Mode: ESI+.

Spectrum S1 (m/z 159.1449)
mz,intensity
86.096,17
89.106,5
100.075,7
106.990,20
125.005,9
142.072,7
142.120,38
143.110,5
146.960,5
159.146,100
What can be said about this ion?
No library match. No formula scored well. Low-mass fragments fit 89.106 C4H13N2+. Eluted at 0.5 min.

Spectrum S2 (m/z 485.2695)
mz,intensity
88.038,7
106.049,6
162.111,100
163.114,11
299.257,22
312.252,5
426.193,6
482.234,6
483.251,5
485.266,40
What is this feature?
A weak lead: LPS 15:0, C21H42NO9P, [M+H]+. What was isolated is the M+1 isotope of that ion. (p = 0.57). Eluted at 5.2 min.

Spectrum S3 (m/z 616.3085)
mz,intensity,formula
146.090,49,C5H12N3O2+
239.111,25,
245.126,45,C14H17N2O2+
257.121,34,
263.142,28,
360.188,67,
501.243,26,
525.282,33,
598.301,28,
616.309,100,precursor
What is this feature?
Best ion formula, uncertain: C29H42N7O8+. (p = 0.64). Eluted at 2.7 min.
Ranked candidates for C29H41N7O8 [M+H]+: NC(=O)CCC(N)C(=O)NC(CCC(N)=O)C(=O)N1CCCC1C(=O)NC(Cc1ccccc1)C(=O)N1CCCC1C(=O)O 0.39; NC(=O)CCC(N)C(=O)NC(CCC(N)=O)C(=O)N1CCCC1C(=O)N1CCCC1C(=O)NC(Cc1ccccc1)C(=O)O 0.09; not listed 0.52

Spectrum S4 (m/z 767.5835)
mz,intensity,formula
149.130,3,
161.130,4,C12H17+
181.121,3,
201.162,4,
215.178,3,
339.267,5,C24H35O+
357.277,100,C24H37O2+
358.280,28,
375.286,13,C24H39O3+
What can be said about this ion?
Tentatively CC(CCC(=O)OC1CCC2(C)C(CCC3C2CC(O)C2(C)C(C(C)CCC(=O)O)CCC32)C1)C1CCC2C3CCC4CC(O)CCC4(C)C3CC(O)C12C or a related isomer (C48H78O7, [M+H]+). Likely class: Steroids and steroid derivatives. (p = 0.52). Eluted at 4.8 min.
Ranked candidates for C48H78O7 [M+H]+: CC(CCC(=O)OC1CCC2(C)C(C1)CC(O)C1C2CCC2(C)C(C(C)CCC(=O)O)CCC12)C1CCC2C3C(O)CC4CC(O)CCC4(C)C3CCC12C 0.12; CC(CCC(=O)OC1CCC2(C)C(CCC3C2CC(O)C2(C)C(C(C)CCC(=O)O)CCC32)C1)C1CCC2C3CCC4CC(O)CCC4(C)C3CC(O)C12C 0.08; CC(CCC(=O)O)C1CCC2C3C(O)CC4CC(OC(=O)CCC(C)C5CCC6C7CCC8CC(O)CCC8(C)C7CC(O)C56C)CCC4(C)C3CCC12C 0.03; CC(CCC(=O)OC1CCC2(C)C(C1)CC(O)C1C2CCC2(C)C(C(C)CCC(=O)O)CCC12)C1CCC2C3CC(O)C4CC(O)CCC4(C)C3CCC12C 0.03; CC(CCC(=O)OC1CC2CC(O)CCC2(C)C2CCC3(C)C(C(C)CCC(=O)O)CCC3C12)C1CCC2C3C(O)CC4CC(O)CCC4(C)C3CCC12C 0.03; not listed 0.71

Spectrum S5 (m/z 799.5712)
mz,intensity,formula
199.146,4,
213.164,5,C16H21+
337.252,5,
355.262,83,C24H35O2+
356.266,18,
373.272,100,C24H37O3+
374.276,28,
375.278,3,
391.282,8,C24H39O4+
797.433,4,
Best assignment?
Best ion formula, uncertain: C48H79O9+. This ion alone may not settle the call. (p = 0.55). Eluted at 4.1 min.

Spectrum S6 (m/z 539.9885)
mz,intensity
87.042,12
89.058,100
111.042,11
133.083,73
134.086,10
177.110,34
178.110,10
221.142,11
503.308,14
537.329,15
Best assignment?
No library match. No formula scored well. Low-mass fragments fit 89.058 C4H9O2+, 87.042 C4H7O2+. Possible markers: 89.058 (polyethylene glycol unit). Eluted at 3.6 min.

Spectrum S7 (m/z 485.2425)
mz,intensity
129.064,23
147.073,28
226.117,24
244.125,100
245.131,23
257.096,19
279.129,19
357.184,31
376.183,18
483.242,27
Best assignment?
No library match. No formula scored well. Eluted at 2.5 min.

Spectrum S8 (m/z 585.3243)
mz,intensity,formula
86.095,15,C5H12N+
133.079,15,
147.074,30,
229.155,100,
258.105,19,
259.111,13,
328.223,22,
343.194,16,
357.180,61,C13H29N2O9+
585.320,76,precursor
Annotation?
C26H45N6O9+; most likely C26H44N6O9 as [M+H]+. No structure assigned. This scan alone may not settle the call. (p = 0.86). Eluted at 2.7 min.

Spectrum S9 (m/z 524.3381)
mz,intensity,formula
150.054,32,C8H8NO2+
159.118,24,C9H19S+
329.156,39,
339.266,28,
488.323,100,
489.322,39,
506.327,34,C29H48NO4S+ loss of H2O
507.337,30,
521.351,28,
522.346,24,
Annotation?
Best ion formula, uncertain: C29H50NO5S+. Likely class: Steroids and steroid derivatives. (p = 0.76). Eluted at 5.2 min.

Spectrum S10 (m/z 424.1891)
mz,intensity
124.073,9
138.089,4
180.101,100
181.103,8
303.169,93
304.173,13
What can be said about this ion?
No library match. Candidate ion formulas, none certain: C20H30N3O5S+ (score 0.14, explains 98%). Eluted at 3.1 min.

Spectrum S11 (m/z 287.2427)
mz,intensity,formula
100.073,36,
101.075,6,
110.068,7,
132.099,6,
152.071,5,
171.148,86,C9H19N2O+
183.077,6,
234.150,5,
269.234,7,C14H29N4O+ loss of H2O
287.242,100,precursor
Identity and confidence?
[M+H]+ of C14H30N4O2; best candidate, uncertain: N1,N12-Diacetylspermine, CC(=O)NCCCNCCCCNCCCNC(C)=O. (p = 0.50). Eluted at 0.5 min.
Ranked candidates for C14H30N4O2 [M+H]+: N1,N12-Diacetylspermine, CC(=O)NCCCNCCCCNCCCNC(C)=O 0.50; not listed 0.50

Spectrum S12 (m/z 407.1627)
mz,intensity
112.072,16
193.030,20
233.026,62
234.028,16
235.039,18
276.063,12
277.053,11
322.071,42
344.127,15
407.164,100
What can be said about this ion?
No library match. No formula scored well. Eluted at 3.3 min.

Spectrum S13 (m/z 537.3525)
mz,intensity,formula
89.058,32,
133.082,36,
147.076,29,C5H11N2O3+
177.114,32,
337.251,65,
465.252,29,C24H37N2O7+ loss of C5H12
483.319,69,C29H43N2O4+ loss of 3 H2O
501.333,82,C29H45N2O5+ loss of 2 H2O
519.344,69,C29H47N2O6+ loss of H2O
537.355,100,precursor
What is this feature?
Tentatively Gln-CA, CC(CCC(=O)NC(CCC(N)=O)C(=O)O)C1CCC2C3C(O)CC4CC(O)CCC4(C)C3CC(O)C12C or a related isomer (C29H48N2O7, [M+H]+). (p = 0.69). Eluted at 4.0 min.
Ranked candidates for C29H48N2O7 [M+H]+: Gln-CA, CC(CCC(=O)NC(CCC(N)=O)C(=O)O)C1CCC2C3C(O)CC4CC(O)CCC4(C)C3CC(O)C12C 0.11; not listed 0.89

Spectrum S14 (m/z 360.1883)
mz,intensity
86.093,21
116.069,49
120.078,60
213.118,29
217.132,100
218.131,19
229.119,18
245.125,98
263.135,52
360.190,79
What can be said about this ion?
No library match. No formula scored well. Low-mass fragments fit 116.069 C5H10NO2+. Eluted at 2.5 min.

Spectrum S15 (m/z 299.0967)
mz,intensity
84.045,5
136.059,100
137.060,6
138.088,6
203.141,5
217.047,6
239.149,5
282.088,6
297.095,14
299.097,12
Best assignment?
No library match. Candidate ion formulas, none certain: C11H15N4O6+ (score 0.09, explains 53%). Eluted at 1.8 min.

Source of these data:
Sample origin: Homo sapiens
MS platform: maXis
Preparation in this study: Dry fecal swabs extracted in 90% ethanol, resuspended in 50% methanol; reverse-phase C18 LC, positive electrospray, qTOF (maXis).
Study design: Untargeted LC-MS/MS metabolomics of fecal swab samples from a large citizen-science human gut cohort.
Material: feces
Clinical group: unhealthy (not otherwise specified)
Extract: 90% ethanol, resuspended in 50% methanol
Title: AmericanGut3K dataset
